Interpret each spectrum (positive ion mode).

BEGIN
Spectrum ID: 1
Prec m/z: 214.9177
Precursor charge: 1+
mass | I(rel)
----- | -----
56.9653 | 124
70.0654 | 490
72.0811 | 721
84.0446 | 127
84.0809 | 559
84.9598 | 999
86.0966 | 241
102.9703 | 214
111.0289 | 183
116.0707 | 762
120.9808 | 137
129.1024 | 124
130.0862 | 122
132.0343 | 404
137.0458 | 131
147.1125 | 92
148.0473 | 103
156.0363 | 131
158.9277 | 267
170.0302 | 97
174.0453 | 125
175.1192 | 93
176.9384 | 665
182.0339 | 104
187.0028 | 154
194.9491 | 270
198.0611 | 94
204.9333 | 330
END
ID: Formula: undetermined. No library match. It comes off at 16 s.

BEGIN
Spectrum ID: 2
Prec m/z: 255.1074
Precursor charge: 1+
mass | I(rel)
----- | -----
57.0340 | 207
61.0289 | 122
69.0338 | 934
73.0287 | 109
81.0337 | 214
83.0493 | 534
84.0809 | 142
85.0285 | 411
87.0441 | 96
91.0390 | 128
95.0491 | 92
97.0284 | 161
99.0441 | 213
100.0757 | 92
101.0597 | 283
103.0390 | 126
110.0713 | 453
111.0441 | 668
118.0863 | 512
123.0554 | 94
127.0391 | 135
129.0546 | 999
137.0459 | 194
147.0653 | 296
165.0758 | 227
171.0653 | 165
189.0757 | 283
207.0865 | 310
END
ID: Small ions: 147.0653 C6H11O4+, 137.0459 C5H5N4O+, 123.0554 C6H7N2O+, 118.0863 C5H12NO2+, 110.0713 C5H8N3+, 103.0390 C4H7O3+, 101.0597 C5H9O2+, 100.0757 C5H10NO+, 91.0390 C3H7O3+, 87.0441 C4H7O2+, 84.0809 C5H10N+, 73.0287 C3H5O2+, 61.0289 C2H5O2+, 57.0340 C3H5O+. Formula: undetermined. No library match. It comes off at 20 s.

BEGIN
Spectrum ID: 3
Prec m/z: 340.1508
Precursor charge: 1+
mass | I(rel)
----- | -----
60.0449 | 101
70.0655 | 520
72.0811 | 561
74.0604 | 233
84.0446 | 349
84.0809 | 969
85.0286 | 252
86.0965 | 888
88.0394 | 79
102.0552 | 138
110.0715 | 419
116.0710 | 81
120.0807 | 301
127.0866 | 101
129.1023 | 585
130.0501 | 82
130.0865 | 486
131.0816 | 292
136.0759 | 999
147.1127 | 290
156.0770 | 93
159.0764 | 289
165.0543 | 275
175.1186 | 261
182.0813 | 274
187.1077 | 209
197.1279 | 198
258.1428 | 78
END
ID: Ion C15H22N3O6+, likely [M+H]+ of C15H21N3O6; structure open. It comes off at 33 s.
Annotated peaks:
- 60.0449 C2H6NO+
- 70.0655 C4H8N+
- 72.0811 C4H10N+
- 74.0604 C3H8NO+
- 84.0446 C4H6NO+
- 84.0809 C5H10N+
- 85.0286 C4H5O2+
- 86.0965 C5H12N+
- 88.0394 C3H6NO2+
- 102.0552 C4H8NO2+
- 110.0715 C5H8N3+
- 116.0710 C5H10NO2+
- 120.0807 C8H10N+
- 127.0866 C6H11N2O+
- 129.1023 C6H13N2O+
- 130.0501 C5H8NO3+
- 130.0865 C6H12NO2+
- 131.0816 C5H11N2O2+
- 136.0759 C8H10NO+
- 147.1127 C6H15N2O2+
- 156.0770 C6H10N3O2+
- 159.0764 C6H11N2O3+
- 165.0543 C9H9O3+
- 182.0813 C9H12NO3+
- 187.1077 C8H15N2O3+
- 197.1279 C10H17N2O2+

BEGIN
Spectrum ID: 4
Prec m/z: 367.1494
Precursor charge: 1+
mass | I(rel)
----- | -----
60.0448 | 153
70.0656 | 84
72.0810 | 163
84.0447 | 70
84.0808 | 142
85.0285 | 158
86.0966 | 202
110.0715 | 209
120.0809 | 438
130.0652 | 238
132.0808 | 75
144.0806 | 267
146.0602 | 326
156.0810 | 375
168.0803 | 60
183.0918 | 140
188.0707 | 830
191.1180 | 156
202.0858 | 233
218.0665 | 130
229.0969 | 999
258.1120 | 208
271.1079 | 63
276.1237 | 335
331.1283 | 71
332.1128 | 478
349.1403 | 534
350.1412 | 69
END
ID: [M+H]+ of C17H22N2O7; probably 1-beta-D-Glucopyranosyl-L-tryptophan, NC(Cc1cn(C2OC(CO)C(O)C(O)C2O)c2ccccc12)C(=O)O or a near isomer. It comes off at 44 s.
Candidates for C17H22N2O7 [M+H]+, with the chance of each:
- Tryptophan 2-C-mannoside, NC(Cc1c(C2OC(CO)C(O)C(O)C2O)[nH]c2ccccc12)C(=O)O: 30%
- 1-beta-D-Glucopyranosyl-L-tryptophan, NC(Cc1cn(C2OC(CO)C(O)C(O)C2O)c2ccccc12)C(=O)O: 22%
- O=C(O)C1Cc2c([nH]c3ccccc23)C(C(O)C(O)C(O)C(O)CO)N1: 3%
- something else: 45%
Annotated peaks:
- 60.0448 C2H6NO+
- 70.0656 C4H8N+
- 72.0810 C4H10N+
- 84.0447 C4H6NO+
- 84.0808 C5H10N+
- 85.0285 C4H5O2+
- 86.0966 C5H12N+
- 120.0809 C8H10N+
- 130.0652 C9H8N+
- 132.0808 C9H10N+
- 144.0806 C10H10N+
- 146.0602 C9H8NO+
- 156.0810 C11H10N+
- 168.0803 C12H10N+
- 183.0918 C12H11N2+
- 188.0707 C11H10NO2+
- 191.1180 C11H15N2O+
- 202.0858 C12H12NO2+
- 218.0665 C8H12NO6+
- 229.0969 C13H13N2O2+
- 258.1120 C15H16NO3+
- 271.1079 C15H15N2O3+ (loss of C2H8O4)
- 276.1237 C15H18NO4+ (loss of C2H5NO3)
- 331.1283 C17H19N2O5+ (loss of 2 H2O)
- 332.1128 C17H18NO6+ (loss of H2O + NH3)
- 349.1403 C17H21N2O6+ (loss of H2O)

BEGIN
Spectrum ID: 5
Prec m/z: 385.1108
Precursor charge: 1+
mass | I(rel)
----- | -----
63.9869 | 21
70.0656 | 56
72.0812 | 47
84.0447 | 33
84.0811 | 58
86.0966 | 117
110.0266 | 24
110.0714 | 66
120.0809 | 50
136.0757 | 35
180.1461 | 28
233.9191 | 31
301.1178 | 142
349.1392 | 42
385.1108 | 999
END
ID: Small ions: 136.0757 C8H10NO+, 120.0809 C8H10N+, 110.0714 C5H8N3+, 86.0966 C5H12N+, 84.0811 C5H10N+, 84.0447 C4H6NO+, 72.0812 C4H10N+, 70.0656 C4H8N+. Formula: undetermined. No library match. It comes off at 44 s.

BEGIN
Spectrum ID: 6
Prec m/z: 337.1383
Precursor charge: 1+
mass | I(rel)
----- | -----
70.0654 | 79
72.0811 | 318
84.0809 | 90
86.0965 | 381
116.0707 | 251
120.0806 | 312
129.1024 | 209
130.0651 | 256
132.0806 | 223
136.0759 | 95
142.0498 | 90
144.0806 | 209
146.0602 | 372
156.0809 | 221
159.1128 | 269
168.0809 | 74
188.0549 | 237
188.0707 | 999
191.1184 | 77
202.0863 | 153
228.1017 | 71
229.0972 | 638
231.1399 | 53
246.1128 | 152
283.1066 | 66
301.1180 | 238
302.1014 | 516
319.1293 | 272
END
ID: Losses from the precursor: H2O + NH3 to 302.1014, 2 H2O to 301.1180. Formula candidates: C16H21N2O6+ (score 0.61, explains 100%). If right, neutral C16H20N2O6, [M+H]+. Assuming C16H21N2O6+: fragments: 319.1293 C16H19N2O5+, 302.1014 C16H16NO5+, 301.1180 C16H17N2O4+, 283.1066 C16H15N2O3+, 246.1128 C14H16NO3+, 229.0972 C13H13N2O2+, 228.1017 C14H14NO2+, 202.0863 C12H12NO2+, 191.1184 C11H15N2O+, 188.0707 C11H10NO2+, 188.0549 C7H10NO5+, 168.0809 C12H10N+, 159.1128 C7H15N2O2+, 156.0809 C11H10N+, 146.0602 C9H8NO+, 144.0806 C10H10N+, 142.0498 C6H8NO3+, 136.0759 C8H10NO+, 132.0806 C9H10N+, 130.0651 C9H8N+, 129.1024 C6H13N2O+, 120.0806 C8H10N+, 116.0707 C5H10NO2+, 86.0965 C5H12N+, 84.0809 C5H10N+, 72.0811 C4H10N+, 70.0654 C4H8N+. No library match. It comes off at 50 s.

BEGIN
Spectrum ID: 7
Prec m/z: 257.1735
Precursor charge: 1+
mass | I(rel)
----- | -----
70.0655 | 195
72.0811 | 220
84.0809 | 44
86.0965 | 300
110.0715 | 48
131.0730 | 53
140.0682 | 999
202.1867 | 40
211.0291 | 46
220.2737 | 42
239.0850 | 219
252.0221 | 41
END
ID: Small ions: 86.0965 C5H12N+, 72.0811 C4H10N+, 70.0655 C4H8N+. Formula: undetermined. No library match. It comes off at 53 s.

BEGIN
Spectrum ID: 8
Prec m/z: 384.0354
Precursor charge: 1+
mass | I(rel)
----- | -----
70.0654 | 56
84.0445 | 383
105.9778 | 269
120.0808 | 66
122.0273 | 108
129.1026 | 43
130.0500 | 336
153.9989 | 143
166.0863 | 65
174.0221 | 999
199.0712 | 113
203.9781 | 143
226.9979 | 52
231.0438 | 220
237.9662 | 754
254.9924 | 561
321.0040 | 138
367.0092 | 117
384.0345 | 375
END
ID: Tentative composition C11H18N3O6S3+. It comes off at 63 s.
Candidates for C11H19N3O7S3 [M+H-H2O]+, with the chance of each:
- NC(CCC(=O)NC(CSSSCC(N)C(=O)O)C(=O)O)C(=O)O (in silico): 9%
- NC(CSSSCC(N)C(=O)NC(CCC(=O)O)C(=O)O)C(=O)O (in silico): 8%
- something else: 83%
Annotated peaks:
- 70.0654 C4H8N+
- 84.0445 C4H6NO+
- 120.0808 C8H10N+
- 122.0273 C3H8NO2S+
- 129.1026 C6H13N2O+
- 130.0500 C5H8NO3+
- 153.9989 C3H8NO2S2+
- 166.0863 C9H12NO2+
- 174.0221 C6H8NO3S+
- 199.0712 C8H11N2O4+
- 203.9781 C6H6NO3S2+
- 226.9979 C5H11N2O2S3+
- 231.0438 C8H11N2O4S+
- 237.9662 C6H8NO3S3+
- 254.9924 C6H11N2O3S3+
- 321.0040 C10H13N2O4S3+ (loss of CH5NO2)
- 367.0092 C11H15N2O6S3+ (loss of NH3)
- 384.0345 precursor

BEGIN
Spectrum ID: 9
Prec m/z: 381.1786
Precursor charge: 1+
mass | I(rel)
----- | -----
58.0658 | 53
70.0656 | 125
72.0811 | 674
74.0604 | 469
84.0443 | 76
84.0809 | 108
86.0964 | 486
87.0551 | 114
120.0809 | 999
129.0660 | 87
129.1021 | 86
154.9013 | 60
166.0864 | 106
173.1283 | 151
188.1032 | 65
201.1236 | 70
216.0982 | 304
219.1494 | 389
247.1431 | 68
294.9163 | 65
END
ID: Tentatively Methyl l-phenylalaninate, COC(=O)C(N)Cc1ccccc1 (C10H13NO2, [2M+Na]+). Another ion of the same compound would help confirm this. It comes off at 64 s.
Annotated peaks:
- 58.0658 C3H8N+
- 70.0656 C4H8N+
- 72.0811 C4H10N+
- 74.0604 C3H8NO+
- 84.0443 C4H6NO+
- 84.0809 C5H10N+
- 86.0964 C5H12N+
- 87.0551 C3H7N2O+
- 120.0809 C8H10N+
- 129.0660 C5H9N2O2+
- 129.1021 C6H13N2O+
- 166.0864 C9H12NO2+
- 173.1283 C8H17N2O2+
- 201.1236 C9H17N2O3+
- 219.1494 C13H19N2O+
- 247.1431 C14H19N2O2+

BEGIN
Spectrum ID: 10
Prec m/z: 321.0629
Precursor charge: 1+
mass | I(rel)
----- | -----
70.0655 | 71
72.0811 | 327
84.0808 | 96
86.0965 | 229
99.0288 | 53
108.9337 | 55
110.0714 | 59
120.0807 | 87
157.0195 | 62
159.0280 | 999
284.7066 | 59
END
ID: Tentatively 5'-Methylthioinosine, CSCC1OC(n2cnc3c(=O)[nH]cnc32)C(O)C1O (C11H14N4O4S, [M+Na]+). It comes off at 71 s.
Candidates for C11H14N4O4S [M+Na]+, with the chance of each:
- 5'-Methylthioinosine, CSCC1OC(n2cnc3c(=O)[nH]cnc32)C(O)C1O: 52%
- CC1(n2cnc3c(=O)[nH]cnc32)OC(CO)C(O)C1S: 5%
- CSC1OC(Cn2cnc3c(=O)[nH]cnc32)C(O)C1O: 4%
- something else: 39%
Annotated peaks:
- 70.0655 C4H8N+
- 72.0811 C4H10N+
- 84.0808 C5H10N+
- 86.0965 C5H12N+
- 110.0714 C5H8N3+
- 120.0807 C8H10N+
- 159.0280 C5H4N4NaO+

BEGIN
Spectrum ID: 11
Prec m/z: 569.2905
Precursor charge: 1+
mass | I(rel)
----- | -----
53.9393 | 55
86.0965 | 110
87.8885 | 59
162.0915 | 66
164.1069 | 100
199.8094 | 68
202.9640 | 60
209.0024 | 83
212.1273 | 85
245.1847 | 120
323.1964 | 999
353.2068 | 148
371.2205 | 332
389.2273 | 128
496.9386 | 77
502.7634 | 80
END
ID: Losses from the precursor: C6H12O6 to 389.2273, C12H20O10 to 245.1847. Small ions: 164.1069 C10H14NO+, 86.0965 C5H12N+. Formula: undetermined. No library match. It comes off at 119 s.

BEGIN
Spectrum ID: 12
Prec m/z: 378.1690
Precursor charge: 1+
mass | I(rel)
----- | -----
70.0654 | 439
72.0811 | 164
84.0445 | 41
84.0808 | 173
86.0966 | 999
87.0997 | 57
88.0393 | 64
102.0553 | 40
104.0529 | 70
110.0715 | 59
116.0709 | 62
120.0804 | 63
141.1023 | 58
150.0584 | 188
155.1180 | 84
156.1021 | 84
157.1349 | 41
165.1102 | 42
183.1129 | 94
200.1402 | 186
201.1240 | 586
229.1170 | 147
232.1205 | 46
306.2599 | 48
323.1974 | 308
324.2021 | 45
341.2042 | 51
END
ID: Ion C15H28N3O6S+, likely [M+H]+ of C15H27N3O6S; structure open. It comes off at 120 s.
Candidates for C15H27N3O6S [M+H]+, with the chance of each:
- Ile-Asp-Met, CCC(C)C(N)C(=O)NC(CC(=O)O)C(=O)NC(CCSC)C(=O)O: 7%
- Leu-Asp-Met, CSCCC(NC(=O)C(CC(=O)O)NC(=O)C(N)CC(C)C)C(=O)O: 4%
- something else: 89%
Annotated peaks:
- 70.0654 C4H8N+
- 72.0811 C4H10N+
- 84.0445 C4H6NO+
- 84.0808 C5H10N+
- 86.0966 C5H12N+
- 88.0393 C3H6NO2+
- 102.0553 C4H8NO2+
- 104.0529 C4H10NS+
- 110.0715 C5H8N3+
- 116.0709 C5H10NO2+
- 120.0804 C8H10N+
- 141.1023 C7H13N2O+
- 150.0584 C5H12NO2S+
- 155.1180 C8H15N2O+
- 156.1021 C8H14NO2+
- 183.1129 C9H15N2O2+
- 200.1402 C9H18N3O2+
- 201.1240 C9H17N2O3+

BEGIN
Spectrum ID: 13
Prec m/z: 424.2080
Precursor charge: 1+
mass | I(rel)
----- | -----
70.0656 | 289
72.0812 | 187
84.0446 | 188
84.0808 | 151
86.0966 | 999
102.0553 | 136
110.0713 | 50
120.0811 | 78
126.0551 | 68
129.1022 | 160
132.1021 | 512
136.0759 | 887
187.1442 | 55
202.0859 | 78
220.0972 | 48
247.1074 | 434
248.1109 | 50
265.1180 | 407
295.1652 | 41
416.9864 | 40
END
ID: Tentatively Glu-Leu-Tyr, CC(C)CC(NC(=O)C(N)CCC(=O)O)C(=O)NC(Cc1ccc(O)cc1)C(=O)O or a related isomer (C20H29N3O7, [M+H]+). It comes off at 144 s.
Annotated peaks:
- 70.0656 C4H8N+
- 72.0812 C4H10N+
- 84.0446 C4H6NO+
- 84.0808 C5H10N+
- 86.0966 C5H12N+
- 102.0553 C4H8NO2+
- 110.0713 C5H8N3+
- 120.0811 C8H10N+
- 126.0551 C6H8NO2+
- 129.1022 C6H13N2O+
- 132.1021 C6H14NO2+
- 136.0759 C8H10NO+
- 187.1442 C9H19N2O2+
- 202.0859 C12H12NO2+
- 220.0972 C12H14NO3+
- 247.1074 C13H15N2O3+
- 265.1180 C13H17N2O4+
- 295.1652 C15H23N2O4+

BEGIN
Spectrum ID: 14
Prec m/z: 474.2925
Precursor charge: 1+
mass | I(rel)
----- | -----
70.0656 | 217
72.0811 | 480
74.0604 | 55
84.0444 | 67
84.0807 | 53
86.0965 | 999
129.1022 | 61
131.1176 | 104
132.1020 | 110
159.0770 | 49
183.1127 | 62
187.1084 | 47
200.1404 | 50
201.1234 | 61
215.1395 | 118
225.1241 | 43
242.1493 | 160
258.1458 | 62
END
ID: Tentative composition C21H40N5O7+. This spectrum alone may not be enough to confirm it. It comes off at 144 s.
Annotated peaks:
- 70.0656 C4H8N+
- 72.0811 C4H10N+
- 74.0604 C3H8NO+
- 84.0444 C4H6NO+
- 84.0807 C5H10N+
- 86.0965 C5H12N+
- 129.1022 C6H13N2O+
- 131.1176 C6H15N2O+
- 132.1020 C6H14NO2+
- 159.0770 C6H11N2O3+
- 183.1127 C9H15N2O2+
- 187.1084 C8H15N2O3+
- 201.1234 C9H17N2O3+
- 215.1395 C10H19N2O3+
- 225.1241 C11H17N2O3+
- 242.1493 C11H20N3O3+
- 258.1458 C11H20N3O4+

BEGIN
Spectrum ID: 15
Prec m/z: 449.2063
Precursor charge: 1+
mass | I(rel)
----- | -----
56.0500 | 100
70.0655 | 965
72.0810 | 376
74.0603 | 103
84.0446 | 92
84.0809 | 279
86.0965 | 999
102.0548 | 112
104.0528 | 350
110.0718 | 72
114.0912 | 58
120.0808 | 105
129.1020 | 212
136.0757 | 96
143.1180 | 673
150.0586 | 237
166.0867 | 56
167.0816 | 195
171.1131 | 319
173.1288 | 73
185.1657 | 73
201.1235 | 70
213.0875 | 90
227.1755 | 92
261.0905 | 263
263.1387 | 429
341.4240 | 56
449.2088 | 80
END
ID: Tentative composition C18H33N4O7S+. It comes off at 146 s.
Annotated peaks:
- 56.0500 C3H6N+
- 70.0655 C4H8N+
- 72.0810 C4H10N+
- 74.0603 C3H8NO+
- 84.0446 C4H6NO+
- 84.0809 C5H10N+
- 86.0965 C5H12N+
- 102.0548 C4H8NO2+
- 104.0528 C4H10NS+
- 110.0718 C5H8N3+
- 114.0912 C6H12NO+
- 120.0808 C8H10N+
- 129.1020 C6H13N2O+
- 136.0757 C8H10NO+
- 143.1180 C7H15N2O+
- 150.0586 C5H12NO2S+
- 166.0867 C9H12NO2+
- 167.0816 C8H11N2O2+
- 171.1131 C8H15N2O2+
- 173.1288 C8H17N2O2+
- 185.1657 C10H21N2O+
- 201.1235 C9H17N2O3+
- 213.0875 C9H13N2O4+
- 227.1755 C12H23N2O2+
- 261.0905 C10H17N2O4S+
- 263.1387 C14H19N2O3+
- 449.2088 precursor

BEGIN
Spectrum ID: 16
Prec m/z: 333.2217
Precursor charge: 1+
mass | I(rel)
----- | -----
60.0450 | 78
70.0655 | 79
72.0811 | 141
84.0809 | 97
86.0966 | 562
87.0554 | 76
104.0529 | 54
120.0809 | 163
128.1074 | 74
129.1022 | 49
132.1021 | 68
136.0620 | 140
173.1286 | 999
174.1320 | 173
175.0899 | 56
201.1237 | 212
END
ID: Small ions: 173.1286 C8H17N2O2+, 132.1021 C6H14NO2+, 128.1074 C7H14NO+, 120.0809 C8H10N+, 87.0554 C3H7N2O+, 86.0966 C5H12N+, 84.0809 C5H10N+, 72.0811 C4H10N+, 70.0655 C4H8N+, 60.0450 C2H6NO+. Formula: undetermined. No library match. It comes off at 149 s.

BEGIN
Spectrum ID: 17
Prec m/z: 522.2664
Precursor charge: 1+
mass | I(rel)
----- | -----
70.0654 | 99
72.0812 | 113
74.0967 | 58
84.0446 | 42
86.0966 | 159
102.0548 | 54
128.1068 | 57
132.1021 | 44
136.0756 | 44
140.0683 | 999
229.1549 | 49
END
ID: Small ions: 128.1068 C7H14NO+, 102.0548 C4H8NO2+, 86.0966 C5H12N+, 74.0967 C4H12N+, 72.0812 C4H10N+, 70.0654 C4H8N+. Formula: undetermined. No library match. It comes off at 151 s.

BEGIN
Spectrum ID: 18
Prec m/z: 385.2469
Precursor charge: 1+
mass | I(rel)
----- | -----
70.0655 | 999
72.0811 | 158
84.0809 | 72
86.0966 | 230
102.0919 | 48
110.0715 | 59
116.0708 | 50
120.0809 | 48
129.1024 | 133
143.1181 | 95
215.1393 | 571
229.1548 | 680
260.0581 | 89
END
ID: Small ions: 143.1181 C7H15N2O+, 129.1024 C6H13N2O+, 110.0715 C5H8N3+, 86.0966 C5H12N+, 84.0809 C5H10N+, 72.0811 C4H10N+, 70.0655 C4H8N+. Formula candidates: C23H33N2O3+ (score 0.16, explains 87%). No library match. It comes off at 152 s.

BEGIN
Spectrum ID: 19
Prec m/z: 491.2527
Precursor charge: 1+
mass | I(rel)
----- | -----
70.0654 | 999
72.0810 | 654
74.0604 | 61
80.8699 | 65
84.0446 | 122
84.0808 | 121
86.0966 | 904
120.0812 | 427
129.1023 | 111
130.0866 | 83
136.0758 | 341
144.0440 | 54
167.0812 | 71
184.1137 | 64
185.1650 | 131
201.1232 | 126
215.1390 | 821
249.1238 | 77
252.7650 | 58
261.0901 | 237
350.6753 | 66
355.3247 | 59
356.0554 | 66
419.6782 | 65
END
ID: Ion C21H39N4O7S+, likely [M+H]+ of C21H38N4O7S; structure open. It comes off at 154 s.
Annotated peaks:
- 70.0654 C4H8N+
- 72.0810 C4H10N+
- 74.0604 C3H8NO+
- 84.0446 C4H6NO+
- 84.0808 C5H10N+
- 86.0966 C5H12N+
- 120.0812 C8H10N+
- 129.1023 C6H13N2O+
- 130.0866 C6H12NO2+
- 136.0758 C8H10NO+
- 144.0440 C9H6NO+
- 167.0812 C8H11N2O2+
- 185.1650 C10H21N2O+
- 201.1232 C9H17N2O3+
- 215.1390 C10H19N2O3+
- 249.1238 C13H17N2O3+

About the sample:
Organism: Rattus norvegicus
Instrument: maXis
Preparation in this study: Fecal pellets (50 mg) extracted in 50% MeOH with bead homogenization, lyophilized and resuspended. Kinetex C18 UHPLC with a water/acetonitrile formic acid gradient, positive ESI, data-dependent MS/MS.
Sample: material: feces; method: C18 reverse-phase LC-MS/MS, positive polarity
Title: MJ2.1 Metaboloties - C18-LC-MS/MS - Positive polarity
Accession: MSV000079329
